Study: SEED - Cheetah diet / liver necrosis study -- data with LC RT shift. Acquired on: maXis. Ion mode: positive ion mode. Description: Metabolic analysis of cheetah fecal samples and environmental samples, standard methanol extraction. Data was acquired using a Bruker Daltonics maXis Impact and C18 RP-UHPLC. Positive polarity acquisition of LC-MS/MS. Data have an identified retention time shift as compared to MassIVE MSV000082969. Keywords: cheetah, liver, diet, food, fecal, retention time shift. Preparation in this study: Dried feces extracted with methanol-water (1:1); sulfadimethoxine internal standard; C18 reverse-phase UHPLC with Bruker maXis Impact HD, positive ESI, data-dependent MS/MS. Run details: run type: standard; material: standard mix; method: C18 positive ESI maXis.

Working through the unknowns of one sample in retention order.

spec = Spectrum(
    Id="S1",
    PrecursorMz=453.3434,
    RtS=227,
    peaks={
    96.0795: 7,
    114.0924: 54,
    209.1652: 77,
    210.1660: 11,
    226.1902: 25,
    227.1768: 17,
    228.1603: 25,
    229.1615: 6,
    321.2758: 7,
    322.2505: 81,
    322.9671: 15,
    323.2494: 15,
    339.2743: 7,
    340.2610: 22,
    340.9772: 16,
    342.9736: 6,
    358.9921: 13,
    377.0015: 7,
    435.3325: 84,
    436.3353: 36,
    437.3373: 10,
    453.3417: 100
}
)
Ion formula C24H45N4O4+; adduct and structure open. Class: Lactams. A better scan would help confirm this. Estimated probability 0.98.
Peak assignments: 209.1652: C12H21N2O+; 228.1603: C12H22NO3+; 321.2758: C16H37N2O4+; 323.2494: C22H31N2+; 339.2743: C18H35N4O2+; 435.3325: C24H43N4O3+ (H2O lost); 453.3417: C24H45N4O4+ precursor

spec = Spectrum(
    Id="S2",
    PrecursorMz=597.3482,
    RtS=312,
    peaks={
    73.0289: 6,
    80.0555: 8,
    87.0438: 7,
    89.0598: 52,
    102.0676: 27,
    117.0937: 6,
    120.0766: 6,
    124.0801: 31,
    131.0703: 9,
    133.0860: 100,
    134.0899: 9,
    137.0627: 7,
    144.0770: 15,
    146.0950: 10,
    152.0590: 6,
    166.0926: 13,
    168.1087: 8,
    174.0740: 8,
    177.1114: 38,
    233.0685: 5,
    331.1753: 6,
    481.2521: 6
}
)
Best ion formula, uncertain: C28H53O13+. Estimated probability 0.54.
Candidates for C28H56O15 [M+H-2H2O]+, with the chance of each: COC(=O)CCOCCOCCOCCOCCOCCOCCOCCOCCOCCOCCOCCOCCO: 30%; not listed: 70%
Peak assignments: 73.0289: C3H5O2+; 87.0438: C4H7O2+; 89.0598: C4H9O2+; 131.0703: C6H11O3+; 133.0860: C6H13O3+; 177.1114: C8H17O4+; 331.1753: C16H27O7+

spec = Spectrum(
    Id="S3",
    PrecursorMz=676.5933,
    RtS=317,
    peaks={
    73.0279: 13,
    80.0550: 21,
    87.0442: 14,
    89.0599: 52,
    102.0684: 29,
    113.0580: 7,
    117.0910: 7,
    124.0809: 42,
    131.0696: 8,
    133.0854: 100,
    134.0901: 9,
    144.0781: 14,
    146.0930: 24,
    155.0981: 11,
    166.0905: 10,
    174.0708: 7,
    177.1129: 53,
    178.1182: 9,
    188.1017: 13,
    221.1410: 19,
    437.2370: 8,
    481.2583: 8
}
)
Low-mass fragments fit 117.0910 C6H13O2+, 89.0599 C4H9O2+, 87.0442 C4H7O2+, 73.0279 C3H5O2+.

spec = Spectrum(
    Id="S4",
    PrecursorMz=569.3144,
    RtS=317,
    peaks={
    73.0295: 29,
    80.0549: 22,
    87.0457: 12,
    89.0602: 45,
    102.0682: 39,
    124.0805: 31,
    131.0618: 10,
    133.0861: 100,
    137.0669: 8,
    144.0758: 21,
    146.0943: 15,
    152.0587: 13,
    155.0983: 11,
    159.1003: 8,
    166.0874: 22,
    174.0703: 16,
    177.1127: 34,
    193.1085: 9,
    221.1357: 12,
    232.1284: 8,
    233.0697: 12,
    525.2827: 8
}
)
Low-mass fragments fit 133.0861 C6H13O3+, 89.0602 C4H9O2+.

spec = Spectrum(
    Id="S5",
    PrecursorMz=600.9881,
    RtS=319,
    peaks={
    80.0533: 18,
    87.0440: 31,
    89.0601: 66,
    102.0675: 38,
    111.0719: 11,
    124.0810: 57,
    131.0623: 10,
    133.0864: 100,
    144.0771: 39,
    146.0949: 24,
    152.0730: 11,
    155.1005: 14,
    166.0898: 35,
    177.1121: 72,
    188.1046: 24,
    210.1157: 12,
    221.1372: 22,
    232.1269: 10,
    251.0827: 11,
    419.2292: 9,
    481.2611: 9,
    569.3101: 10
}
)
Low-mass fragments fit 133.0864 C6H13O3+, 89.0601 C4H9O2+, 87.0440 C4H7O2+.
